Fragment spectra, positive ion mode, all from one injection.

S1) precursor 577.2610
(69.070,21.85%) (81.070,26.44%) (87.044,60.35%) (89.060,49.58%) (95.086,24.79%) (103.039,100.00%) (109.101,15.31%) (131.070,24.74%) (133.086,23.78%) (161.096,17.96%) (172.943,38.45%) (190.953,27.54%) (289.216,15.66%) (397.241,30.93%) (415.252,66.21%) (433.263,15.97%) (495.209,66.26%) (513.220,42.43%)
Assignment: Low-mass fragments fit 131.070 C6H11O3+, 109.101 C8H13+, 103.039 C4H7O3+, 95.086 C7H11+, 89.060 C4H9O2+, 87.044 C4H7O2+, 81.070 C6H9+, 69.070 C5H9+. No confident formula. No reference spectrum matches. RT = 306 s

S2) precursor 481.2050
(81.070,22.02%)(C6H9+) (85.028,17.32%)(C4H5O2+) (91.054,20.46%)(C7H7+) (93.070,16.38%)(C7H9+) (95.086,16.80%)(C7H11+) (101.060,21.34%)(C5H9O2+) (102.055,19.63%) (105.070,22.53%)(C8H9+) (119.086,22.29%)(C9H11+) (131.086,14.23%)(C10H11+) (134.027,21.84%) (147.117,22.53%)(C11H15+) (159.117,28.39%)(C12H15+) (241.120,18.25%)(C14H18NaO2+) (301.141,16.13%)(C16H22NaO4+) (361.162,23.97%)(C18H26NaO6+) (421.182,43.73%)(C20H30NaO8+ (loss of C2H4O2)) (481.203,100.00%)(precursor)
Assignment: Likely formula C22H34O10 ([M+Na]+, ion C22H34NaO10+). RT = 306 s

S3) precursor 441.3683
(56.965,3.93%) (81.070,3.12%) (84.081,3.15%) (86.096,3.44%) (128.107,4.54%)(C7H14NO+) (171.138,14.48%)(C10H19O2+) (172.141,2.72%) (182.190,3.88%) (241.227,46.41%)(C14H29N2O+) (242.231,3.40%) (254.211,30.96%)(C15H28NO2+) (255.243,3.31%) (313.248,100.00%)(C17H33N2O3+) (314.251,7.87%) (353.167,2.55%) (354.170,3.15%) (372.181,2.49%) (441.370,7.85%)(precursor)
Assignment: Tentative composition C25H49N2O4+. RT = 307 s

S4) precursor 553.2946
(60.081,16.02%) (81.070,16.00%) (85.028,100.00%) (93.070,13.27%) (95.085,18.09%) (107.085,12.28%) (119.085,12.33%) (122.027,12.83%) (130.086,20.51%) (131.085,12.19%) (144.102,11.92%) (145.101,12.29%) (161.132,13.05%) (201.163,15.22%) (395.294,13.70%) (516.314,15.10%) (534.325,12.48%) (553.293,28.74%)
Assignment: Low-mass fragments fit 161.132 C12H17+, 145.101 C11H13+, 144.102 C7H14NO2+, 131.085 C10H11+, 130.086 C6H12NO2+, 119.085 C9H11+, 107.085 C8H11+, 95.085 C7H11+, 93.070 C7H9+, 85.028 C4H5O2+, 81.070 C6H9+, 60.081 C3H10N+. Tentative formulas, best first: C28H45N2O7S+ (score 0.18, explains 91%). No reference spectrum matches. RT = 307 s

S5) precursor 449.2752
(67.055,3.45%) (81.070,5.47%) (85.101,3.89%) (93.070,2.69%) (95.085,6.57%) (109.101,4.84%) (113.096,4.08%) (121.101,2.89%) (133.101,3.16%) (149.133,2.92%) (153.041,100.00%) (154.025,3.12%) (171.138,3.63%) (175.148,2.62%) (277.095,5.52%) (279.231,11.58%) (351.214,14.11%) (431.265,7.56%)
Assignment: Tentative formulas, best first: C23H37N4O5+ (score 0.66, explains 94%). Top candidate: [M+H]+ of C23H36N4O5. If C23H37N4O5+: fragment formulas: 431.265 C23H35N4O4+, 279.231 C18H31O2+, 153.041 C5H5N4O2+, 113.096 C7H13O+, 109.101 C8H13+, 95.085 C7H11+, 81.070 C6H9+. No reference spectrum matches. RT = 308 s

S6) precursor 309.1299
(79.054,3.95%)(C6H7+) (81.070,4.79%)(C6H9+) (83.049,2.82%)(C5H7O+) (85.028,4.10%)(C4H5O2+) (93.070,8.99%)(C7H9+) (95.085,5.03%)(C7H11+) (107.085,9.56%)(C8H11+) (121.101,11.38%)(C9H13+) (123.080,6.88%)(C8H11O+) (125.096,4.11%)(C8H13O+) (139.112,2.64%)(C9H15O+) (149.096,12.49%)(C10H13O+) (167.107,6.06%)(C10H15O2+) (227.128,5.00%)(C12H19O4+ (loss of C2H3NaO2)) (249.109,28.05%)(C12H18NaO4+ (loss of C2H4O2)) (249.147,3.41%) (286.932,3.38%) (309.130,100.00%)(precursor)
Assignment: Likely formula C14H22O6 ([M+Na]+, ion C14H22NaO6+). RT = 308 s

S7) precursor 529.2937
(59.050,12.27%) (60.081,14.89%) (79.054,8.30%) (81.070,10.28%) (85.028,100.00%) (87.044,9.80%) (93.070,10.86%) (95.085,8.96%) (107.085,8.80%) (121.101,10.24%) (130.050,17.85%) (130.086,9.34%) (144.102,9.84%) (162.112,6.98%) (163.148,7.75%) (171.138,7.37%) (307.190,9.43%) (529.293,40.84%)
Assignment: Tentative formulas, best first: C26H45N2O7S+ (score 0.62, explains 100%). If C26H45N2O7S+: fragment formulas: 307.190 C18H27O4+, 171.138 C10H19O2+, 163.148 C12H19+, 162.112 C7H16NO3+, 144.102 C7H14NO2+, 130.086 C6H12NO2+, 130.050 C5H8NO3+, 121.101 C9H13+, 107.085 C8H11+, 95.085 C7H11+, 93.070 C7H9+, 87.044 C4H7O2+, 85.028 C4H5O2+, 81.070 C6H9+, 79.054 C6H7+, 60.081 C3H10N+, 59.050 C3H7O+. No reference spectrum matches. RT = 308 s

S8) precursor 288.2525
(56.050,3.63%)(C3H6N+) (57.070,5.95%)(C4H9+) (60.045,4.56%)(C2H6NO+) (71.086,3.26%)(C5H11+) (74.060,15.71%)(C3H8NO+) (81.070,1.51%) (85.101,1.49%) (86.096,1.88%)(C5H12N+) (88.076,40.26%)(C4H10NO+) (95.086,1.87%)(C7H11+) (102.055,3.73%)(C4H8NO2+) (116.071,1.40%) (120.065,6.70%)(C4H10NO3+) (242.248,34.91%)(C15H32NO+ (loss of CH2O2)) (243.251,1.94%) (252.231,1.49%) (270.242,4.78%)(C16H32NO2+ (loss of H2O)) (288.253,100.00%)(precursor)
Assignment: Likely formula C16H33NO3 ([M+H]+, ion C16H34NO3+). Likely class: Carboxylic acids and derivatives. RT = 308 s.
Possible structures for C16H33NO3 [M+H]+ (probability): 2-[dodecyl(2-hydroxyethyl)amino]acetic acid, CCCCCCCCCCCCN(CCO)CC(=O)O: 0.25 | something else: 0.75

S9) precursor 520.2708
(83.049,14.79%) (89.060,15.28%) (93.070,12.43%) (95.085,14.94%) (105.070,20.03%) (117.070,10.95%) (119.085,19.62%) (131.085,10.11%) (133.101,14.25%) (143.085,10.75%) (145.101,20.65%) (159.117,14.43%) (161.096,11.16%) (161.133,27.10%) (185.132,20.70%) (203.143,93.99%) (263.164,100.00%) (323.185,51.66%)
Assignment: Low-mass fragments fit 161.133 C12H17+, 159.117 C12H15+, 145.101 C11H13+, 143.085 C11H11+, 131.085 C10H11+, 119.085 C9H11+, 117.070 C9H9+, 105.070 C8H9+, 95.085 C7H11+, 93.070 C7H9+, 89.060 C4H9O2+, 83.049 C5H7O+. Tentative formulas, best first: C28H42NO6S+ (score 0.09, explains 97%). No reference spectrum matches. RT = 309 s

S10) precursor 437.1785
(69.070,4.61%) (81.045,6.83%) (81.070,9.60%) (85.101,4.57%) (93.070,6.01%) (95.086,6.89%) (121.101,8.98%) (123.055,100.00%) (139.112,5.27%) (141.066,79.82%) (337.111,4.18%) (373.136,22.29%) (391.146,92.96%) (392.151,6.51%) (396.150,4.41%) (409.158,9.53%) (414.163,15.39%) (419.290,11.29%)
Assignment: Low-mass fragments fit 141.066 C6H9N2O2+, 139.112 C9H15O+, 123.055 C6H7N2O+, 121.101 C9H13+, 95.086 C7H11+, 93.070 C7H9+, 81.070 C6H9+, 81.045 C4H5N2+. No confident formula. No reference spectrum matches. RT = 309 s

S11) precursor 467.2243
(81.070,7.62%)(C6H9+) (85.065,7.06%)(C5H9O+) (91.054,9.83%)(C7H7+) (93.070,8.08%)(C7H9+) (105.070,19.34%)(C8H9+) (107.085,7.12%)(C8H11+) (119.085,15.36%)(C9H11+) (131.085,15.83%)(C10H11+) (145.101,24.37%)(C11H13+) (147.117,69.29%)(C11H15+) (159.117,7.64%)(C12H15+) (187.148,27.00%)(C14H19+) (205.159,9.86%)(C14H21O+) (227.141,9.91%)(C14H20NaO+) (287.161,15.28%)(C16H24NaO3+) (347.183,28.54%)(C18H28NaO5+) (407.204,70.56%)(C20H32NaO7+ (loss of C2H4O2)) (467.225,100.00%)(precursor)
Assignment: Likely formula C22H36O9 ([M+Na]+, ion C22H36NaO9+). RT = 309 s

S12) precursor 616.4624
(57.034,7.39%)(C3H5O+) (59.050,100.00%)(C3H7O+) (60.053,1.18%) (99.080,2.20%) (101.096,2.09%) (115.075,5.18%)(C6H11O2+) (117.091,41.82%)(C6H13O2+) (118.094,1.05%) (175.133,15.73%)(C9H19O3+) (233.174,4.91%)(C12H25O4+) (447.346,1.99%)
Assignment: Likely PPG (10), CC(O)COC(C)COC(C)COC(C)COC(C)COC(C)COC(C)COC(C)COC(C)COC(C)CO (C30H62O11, [M+NH4]+). RT = 310 s.
Possible structures for C30H62O11 [M+NH4]+ (probability): PPG (10), CC(O)COC(C)COC(C)COC(C)COC(C)COC(C)COC(C)COC(C)COC(C)COC(C)CO: 0.81 | CC(O)COC(C)COC(C)COC(C)COC(C)COCC(C)OCC(C)OCC(C)OCC(C)OCC(C)O: 0.06 | something else: 0.13

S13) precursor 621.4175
(87.044,14.10%)(C4H7O2+) (89.060,7.18%)(C4H9O2+) (103.039,23.75%)(C4H7O3+) (121.065,2.28%)(C8H9O+) (126.055,3.93%) (131.070,4.23%)(C6H11O3+) (133.065,3.25%)(C9H9O+) (133.086,5.47%) (147.065,2.42%)(C6H11O4+) (147.080,4.94%)(C10H11O+) (161.096,2.41%)(C11H13O+) (175.096,2.50%)(C8H15O4+) (204.087,3.89%) (289.216,2.63%)(C19H29O2+) (321.251,17.66%) (322.254,16.50%) (323.257,2.77%) (621.419,100.00%)(precursor)
Assignment: [M+Na]+ of C30H62O11; a weak lead is CCCCCCCCCCOCCOCCOCCOCCOCCOCCOCCOCCOCCOCCO or something close to it. A better scan would help confirm this. RT = 310 s.
Possible structures for C30H62O11 [M+Na]+ (probability): CCCCCCCCCCOCCOCCOCCOCCOCCOCCOCCOCCOCCOCCO: 0.62 | something else: 0.38

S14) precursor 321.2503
(67.055,2.86%)(C5H7+) (81.070,12.15%)(C6H9+) (82.073,2.23%) (95.085,0.54%)(C7H11+) (123.117,10.61%)(C9H15+) (124.120,3.94%) (171.138,3.03%)(C10H19O2+) (179.143,0.61%)(C12H19O+) (183.138,1.91%)(C11H19O2+) (184.141,0.83%) (243.159,0.62%) (261.147,0.67%) (321.251,100.00%)(precursor)
Assignment: Likely formula C17H34N2O2 ([M+Na]+, ion C17H34N2NaO2+). This ion alone may not settle the call. RT = 311 s

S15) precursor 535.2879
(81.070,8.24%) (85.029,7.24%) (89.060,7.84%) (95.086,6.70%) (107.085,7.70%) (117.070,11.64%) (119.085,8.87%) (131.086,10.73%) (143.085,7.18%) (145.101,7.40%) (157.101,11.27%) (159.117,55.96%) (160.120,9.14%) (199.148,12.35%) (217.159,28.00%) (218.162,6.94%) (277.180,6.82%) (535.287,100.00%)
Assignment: Low-mass fragments fit 159.117 C12H15+, 157.101 C12H13+, 145.101 C11H13+, 143.085 C11H11+, 131.086 C10H11+, 119.085 C9H11+, 117.070 C9H9+, 107.085 C8H11+, 95.086 C7H11+, 89.060 C4H9O2+, 85.029 C4H5O2+, 81.070 C6H9+. No confident formula. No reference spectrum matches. RT = 312 s

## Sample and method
Organism: Homo sapiens
Mass spectrometer: Q Exactive
Study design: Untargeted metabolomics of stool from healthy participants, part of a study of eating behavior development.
Material: stool
Clinical group: healthy
Method: C18 RP-UHPLC, Q Exactive, positive mode
Extract: ethanol-water (9:1)
Project: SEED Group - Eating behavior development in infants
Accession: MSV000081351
